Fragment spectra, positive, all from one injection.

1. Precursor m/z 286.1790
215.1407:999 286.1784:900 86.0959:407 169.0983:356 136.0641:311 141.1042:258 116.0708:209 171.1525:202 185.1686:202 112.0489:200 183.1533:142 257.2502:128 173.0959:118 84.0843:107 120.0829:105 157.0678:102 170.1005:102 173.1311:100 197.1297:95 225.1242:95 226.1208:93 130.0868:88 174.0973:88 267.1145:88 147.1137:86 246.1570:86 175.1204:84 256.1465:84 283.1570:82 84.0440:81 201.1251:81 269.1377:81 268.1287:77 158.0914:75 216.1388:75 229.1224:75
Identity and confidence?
Fragments: 215.1407 C10H19N2O3+, 169.0983 C8H13N2O2+, 141.1042 C7H13N2O+, 86.0959 C5H12N+. Ion C13H24N3O4+, likely [M+H]+ of C13H23N3O4; structure open. RT 99 s.
Possible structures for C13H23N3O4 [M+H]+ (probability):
- Ala-Pro-Val, CC(N)C(=O)N1CCCC1C(=O)NC(C(=O)O)C(C)C, p=0.24
- none of these, p=0.76

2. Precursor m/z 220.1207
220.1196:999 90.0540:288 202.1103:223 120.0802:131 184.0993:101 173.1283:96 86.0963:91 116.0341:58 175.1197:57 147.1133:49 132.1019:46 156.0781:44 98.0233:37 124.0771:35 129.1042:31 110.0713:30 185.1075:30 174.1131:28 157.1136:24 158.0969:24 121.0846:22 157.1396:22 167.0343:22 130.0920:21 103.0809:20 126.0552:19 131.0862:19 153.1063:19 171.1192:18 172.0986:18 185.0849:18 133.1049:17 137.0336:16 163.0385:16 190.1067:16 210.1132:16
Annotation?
Neutral losses: H2O to 202.1103, 2 H2O to 184.0993. Main product ions: 202.1103 C9H16NO4+, 184.0993 C9H14NO3+, 120.0802 C8H10N+, 116.0341 C4H6NO3+, 90.0540 C3H8NO2+, 86.0963 C5H12N+. Ion C9H18NO5+, likely [M+H]+ of C9H17NO5; structure open. RT 99 s.
Possible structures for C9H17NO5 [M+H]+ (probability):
- pantothenic acid, CC(C)(CO)C(O)C(=O)NCCC(=O)O, p=0.20
- none of these, p=0.80

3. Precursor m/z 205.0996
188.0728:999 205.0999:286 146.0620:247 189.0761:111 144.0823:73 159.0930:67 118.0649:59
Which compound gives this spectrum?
Neutral losses: NH3 to 188.0728. Main product ions: 188.0728 C11H10NO2+, 146.0620 C9H8NO+, 144.0823 C10H10N+. [M+H]+ of C11H12N2O2, probably Tryptophan, NC(Cc1c[nH]c2ccccc12)C(=O)O. Class: Indoles and derivatives. RT 100 s.
Possible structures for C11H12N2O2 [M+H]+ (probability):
- Tryptophan, NC(Cc1c[nH]c2ccccc12)C(=O)O, p=0.84
- none of these, p=0.16

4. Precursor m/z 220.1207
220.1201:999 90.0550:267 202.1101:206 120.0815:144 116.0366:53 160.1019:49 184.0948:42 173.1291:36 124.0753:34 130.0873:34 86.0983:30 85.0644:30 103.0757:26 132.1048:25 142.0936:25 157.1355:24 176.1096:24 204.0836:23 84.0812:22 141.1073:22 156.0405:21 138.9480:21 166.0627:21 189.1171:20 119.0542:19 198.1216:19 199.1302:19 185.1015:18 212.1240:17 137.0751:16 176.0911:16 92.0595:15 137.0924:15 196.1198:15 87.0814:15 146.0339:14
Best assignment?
Neutral losses: H2O to 202.1101. Fragment formulas: 202.1101 C9H16NO4+, 130.0873 C6H12NO2+, 124.0753 C7H10NO+, 120.0815 C8H10N+, 116.0366 C4H6NO3+, 90.0550 C3H8NO2+. Tentatively pantothenic acid, CC(C)(CO)C(O)C(=O)NCCC(=O)O (C9H17NO5, [M+H]+). RT 101 s.
Possible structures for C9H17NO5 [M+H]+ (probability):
- pantothenic acid, CC(C)(CO)C(O)C(=O)NCCC(=O)O, p=0.56
- none of these, p=0.44

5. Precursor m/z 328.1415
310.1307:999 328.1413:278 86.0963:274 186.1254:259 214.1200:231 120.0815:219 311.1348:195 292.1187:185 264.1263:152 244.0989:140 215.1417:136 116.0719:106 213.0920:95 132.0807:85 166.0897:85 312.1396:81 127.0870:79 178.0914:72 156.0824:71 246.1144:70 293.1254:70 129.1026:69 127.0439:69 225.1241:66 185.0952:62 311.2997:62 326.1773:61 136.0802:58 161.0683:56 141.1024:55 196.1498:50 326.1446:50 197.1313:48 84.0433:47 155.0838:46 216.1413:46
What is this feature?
Neutral losses: H2O to 310.1307, 2 H2O to 292.1187, CH2O2 + H2O to 264.1263. Fragments: 310.1307 C15H20NO6+, 86.0963 C5H12N+. Best ion formula, uncertain: C15H22NO7+. RT 101 s.

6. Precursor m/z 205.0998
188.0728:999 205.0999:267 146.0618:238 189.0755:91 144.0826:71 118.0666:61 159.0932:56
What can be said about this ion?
Neutral losses: NH3 to 188.0728. [M+H]+ of C11H12N2O2, probably Tryptophan, NC(Cc1c[nH]c2ccccc12)C(=O)O. Class: Indoles and derivatives. RT 101 s.
Possible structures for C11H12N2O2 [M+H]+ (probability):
- Tryptophan, NC(Cc1c[nH]c2ccccc12)C(=O)O, p=0.84
- none of these, p=0.16

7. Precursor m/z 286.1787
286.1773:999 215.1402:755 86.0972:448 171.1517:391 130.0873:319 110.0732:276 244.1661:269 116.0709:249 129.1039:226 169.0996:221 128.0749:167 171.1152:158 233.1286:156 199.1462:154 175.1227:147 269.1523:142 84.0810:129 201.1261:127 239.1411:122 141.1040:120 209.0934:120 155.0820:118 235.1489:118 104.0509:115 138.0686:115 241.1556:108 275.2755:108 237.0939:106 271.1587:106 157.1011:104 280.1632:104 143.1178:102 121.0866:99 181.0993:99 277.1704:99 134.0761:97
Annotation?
Neutral losses: NH3 to 269.1523, C2H2O to 244.1661, CH3NO to 241.1556. Best ion formula, uncertain: C13H24N3O4+. A better scan would help confirm this. RT 102 s.
Possible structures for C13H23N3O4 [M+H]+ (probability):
- CC(C)CC(N)C(=O)NCC(=O)N1CCCC1C(=O)O, p=0.16
- Ile-Gly-Pro, CCC(C)C(N)C(=O)NCC(=O)N1CCCC1C(=O)O, p=0.10
- Gly-Leu-Pro, CC(C)CC(NC(=O)CN)C(=O)N1CCCC1C(=O)O, p=0.05
- Gly-Ile-Pro, CCC(C)C(NC(=O)CN)C(=O)N1CCCC1C(=O)O, p=0.03
- none of these, p=0.66

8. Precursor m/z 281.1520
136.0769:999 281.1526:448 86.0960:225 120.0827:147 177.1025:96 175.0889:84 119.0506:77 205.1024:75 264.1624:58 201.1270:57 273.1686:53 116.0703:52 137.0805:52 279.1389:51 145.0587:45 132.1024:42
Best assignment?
Fragment formulas: 177.1025 C10H13N2O+, 175.0889 C10H11N2O+, 136.0769 C8H10NO+, 120.0827 C8H10N+, 119.0506 C8H7O+, 86.0960 C5H12N+. Likely Tyrosyl-Valine, CC(C)C(NC(=O)C(N)Cc1ccc(O)cc1)C(=O)O or a close isomer (C14H20N2O4, [M+H]+). Class: Carboxylic acids and derivatives. RT 102 s.
Possible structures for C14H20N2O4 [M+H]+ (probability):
- Tyrosyl-Valine, CC(C)C(NC(=O)C(N)Cc1ccc(O)cc1)C(=O)O, p=0.78
- none of these, p=0.22

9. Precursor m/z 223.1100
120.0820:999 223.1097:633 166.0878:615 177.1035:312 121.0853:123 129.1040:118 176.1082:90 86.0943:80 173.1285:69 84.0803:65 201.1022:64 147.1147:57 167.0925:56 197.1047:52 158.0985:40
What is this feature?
Neutral losses: CH2O2 to 177.1035. Fragments: 177.1035 C10H13N2O+, 166.0878 C9H12NO2+, 120.0820 C8H10N+, 84.0803 C5H10N+. Likely Glycyl-phenylalanine, NCC(=O)NC(Cc1ccccc1)C(=O)O or a close isomer (C11H14N2O3, [M+H]+). Class: Carboxylic acids and derivatives. RT 103 s.
Possible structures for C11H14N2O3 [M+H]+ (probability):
- Glycyl-phenylalanine, NCC(=O)NC(Cc1ccccc1)C(=O)O, p=0.89
- none of these, p=0.11

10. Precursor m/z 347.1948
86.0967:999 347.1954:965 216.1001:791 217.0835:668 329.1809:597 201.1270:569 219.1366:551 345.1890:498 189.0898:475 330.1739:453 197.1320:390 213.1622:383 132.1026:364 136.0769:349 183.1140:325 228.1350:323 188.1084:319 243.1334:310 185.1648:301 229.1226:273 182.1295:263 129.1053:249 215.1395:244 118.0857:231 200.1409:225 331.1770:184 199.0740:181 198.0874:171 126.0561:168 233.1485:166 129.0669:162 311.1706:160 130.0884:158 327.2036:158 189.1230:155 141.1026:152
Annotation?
Best ion formula, uncertain: C14H27N4O6+. A better scan would help confirm this. RT 103 s.
Possible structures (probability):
- Ser-Gln-Leu, CC(C)CC(NC(=O)C(CCC(N)=O)NC(=O)C(N)CO)C(=O)O as [M+H]+, p=0.10
- Ser-Gln-Ile, CCC(C)C(NC(=O)C(CCC(N)=O)NC(=O)C(N)CO)C(=O)O as [M+H]+, p=0.04
- COC(=O)C=CC(=O)NCC(NC(=O)C(N)CC(C)C)C(=O)O as [M+NH4]+, p=0.03
- none of these, p=0.83

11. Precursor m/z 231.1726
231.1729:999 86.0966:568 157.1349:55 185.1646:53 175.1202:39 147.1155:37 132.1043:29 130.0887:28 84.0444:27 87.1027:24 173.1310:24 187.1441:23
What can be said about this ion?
Peaks explained: 185.1646 C10H21N2O+, 157.1349 C8H17N2O+, 86.0966 C5H12N+. Ion C11H23N2O3+, likely [M+H]+ of C11H22N2O3; structure open. Class: Carboxylic acids and derivatives. RT 104 s.
Possible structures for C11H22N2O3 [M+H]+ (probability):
- CCCCNCC(=O)NC(C(=O)O)C(C)C, p=0.06
- Leucylvaline, CC(C)CC(N)C(=O)NC(C(=O)O)C(C)C, p=0.04
- none of these, p=0.90

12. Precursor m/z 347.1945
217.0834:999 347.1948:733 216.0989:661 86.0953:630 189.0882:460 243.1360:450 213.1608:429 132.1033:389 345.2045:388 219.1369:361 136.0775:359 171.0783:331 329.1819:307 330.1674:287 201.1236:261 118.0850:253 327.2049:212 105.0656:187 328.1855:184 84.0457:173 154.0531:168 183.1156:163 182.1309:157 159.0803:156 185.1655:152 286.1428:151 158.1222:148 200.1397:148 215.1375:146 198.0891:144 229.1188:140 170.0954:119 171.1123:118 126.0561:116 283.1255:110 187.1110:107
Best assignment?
Neutral losses: NH3 to 330.1674, H2O to 329.1819. Best ion formula, uncertain: C14H27N4O6+. A better scan would help confirm this. RT 104 s.
Possible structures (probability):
- Ser-Gln-Leu, CC(C)CC(NC(=O)C(CCC(N)=O)NC(=O)C(N)CO)C(=O)O as [M+H]+, p=0.10
- Ser-Gln-Ile, CCC(C)C(NC(=O)C(CCC(N)=O)NC(=O)C(N)CO)C(=O)O as [M+H]+, p=0.04
- COC(=O)C=CC(=O)NCC(NC(=O)C(N)CC(C)C)C(=O)O as [M+NH4]+, p=0.03
- none of these, p=0.83

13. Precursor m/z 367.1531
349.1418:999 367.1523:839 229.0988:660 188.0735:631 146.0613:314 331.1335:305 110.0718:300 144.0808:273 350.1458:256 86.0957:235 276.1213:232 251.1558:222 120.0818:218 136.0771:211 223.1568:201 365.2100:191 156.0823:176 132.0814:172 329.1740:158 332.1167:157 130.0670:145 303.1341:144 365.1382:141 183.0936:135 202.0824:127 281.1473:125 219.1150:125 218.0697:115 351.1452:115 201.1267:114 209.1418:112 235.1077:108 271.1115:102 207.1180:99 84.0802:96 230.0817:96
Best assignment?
Neutral losses: H2O to 349.1418, H2O + NH3 to 332.1167, 2 H2O to 331.1335, C5H8O4 to 235.1077. Fragments: 349.1418 C17H21N2O6+, 229.0988 C13H13N2O2+, 188.0735 C11H10NO2+, 146.0613 C9H8NO+. Tentatively 1-beta-D-Glucopyranosyl-L-tryptophan, NC(Cc1cn(C2OC(CO)C(O)C(O)C2O)c2ccccc12)C(=O)O or a related isomer (C17H22N2O7, [M+H]+). RT 105 s.
Possible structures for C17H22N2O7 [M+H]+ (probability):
- 1-beta-D-Glucopyranosyl-L-tryptophan, NC(Cc1cn(C2OC(CO)C(O)C(O)C2O)c2ccccc12)C(=O)O, p=0.16
- Tryptophan 2-C-mannoside, NC(Cc1c(C2OC(CO)C(O)C(O)C2O)[nH]c2ccccc12)C(=O)O, p=0.04
- none of these, p=0.80

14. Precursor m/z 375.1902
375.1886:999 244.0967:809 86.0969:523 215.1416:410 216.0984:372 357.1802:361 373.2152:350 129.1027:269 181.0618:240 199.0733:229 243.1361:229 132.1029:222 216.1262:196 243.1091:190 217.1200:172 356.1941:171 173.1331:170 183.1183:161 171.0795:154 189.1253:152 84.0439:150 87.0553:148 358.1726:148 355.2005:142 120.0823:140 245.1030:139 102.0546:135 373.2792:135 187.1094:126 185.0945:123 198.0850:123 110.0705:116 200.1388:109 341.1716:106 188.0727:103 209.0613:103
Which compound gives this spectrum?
Neutral losses: H2O to 357.1802. Ion C15H27N4O7+, likely [M+H]+ of C15H26N4O7; structure open. A better scan would help confirm this. RT 105 s.

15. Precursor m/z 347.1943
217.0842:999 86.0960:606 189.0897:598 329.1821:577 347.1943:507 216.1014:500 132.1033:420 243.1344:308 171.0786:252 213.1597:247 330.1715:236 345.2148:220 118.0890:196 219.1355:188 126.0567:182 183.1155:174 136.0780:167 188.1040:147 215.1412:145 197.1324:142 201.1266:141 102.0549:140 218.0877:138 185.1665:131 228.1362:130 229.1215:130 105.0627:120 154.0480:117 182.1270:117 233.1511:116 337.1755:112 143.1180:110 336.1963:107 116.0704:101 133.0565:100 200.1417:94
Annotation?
Neutral losses: H2O to 329.1821. Best ion formula, uncertain: C14H27N4O6+. A better scan would help confirm this. RT 105 s.
Possible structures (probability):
- Ser-Gln-Leu, CC(C)CC(NC(=O)C(CCC(N)=O)NC(=O)C(N)CO)C(=O)O as [M+H]+, p=0.10
- Ser-Gln-Ile, CCC(C)C(NC(=O)C(CCC(N)=O)NC(=O)C(N)CO)C(=O)O as [M+H]+, p=0.04
- COC(=O)C=CC(=O)NCC(NC(=O)C(N)CC(C)C)C(=O)O as [M+NH4]+, p=0.03
- none of these, p=0.83

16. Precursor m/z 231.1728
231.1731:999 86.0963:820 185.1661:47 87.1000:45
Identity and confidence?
Peaks explained: 185.1661 C10H21N2O+, 86.0963 C5H12N+. Ion C11H23N2O3+, likely [M+H]+ of C11H22N2O3; structure open. Class: Carboxylic acids and derivatives. RT 106 s.
Possible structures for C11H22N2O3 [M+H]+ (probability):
- CCCCNCC(=O)NC(C(=O)O)C(C)C, p=0.30
- Leucylvaline, CC(C)CC(N)C(=O)NC(C(=O)O)C(C)C, p=0.12
- H-Ile-Val-OH, CCC(C)C(N)C(=O)NC(C(=O)O)C(C)C, p=0.07
- Valylleucine, CC(C)CC(NC(=O)C(N)C(C)C)C(=O)O, p=0.04
- none of these, p=0.47

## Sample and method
Sample origin: Mus musculus
MS platform: maXis
Preparation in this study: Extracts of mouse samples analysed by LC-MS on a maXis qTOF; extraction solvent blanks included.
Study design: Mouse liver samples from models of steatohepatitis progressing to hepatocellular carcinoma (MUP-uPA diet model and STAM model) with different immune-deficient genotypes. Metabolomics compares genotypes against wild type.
Model: MUP-uPA
Genotype: Cd8a knockout
Title: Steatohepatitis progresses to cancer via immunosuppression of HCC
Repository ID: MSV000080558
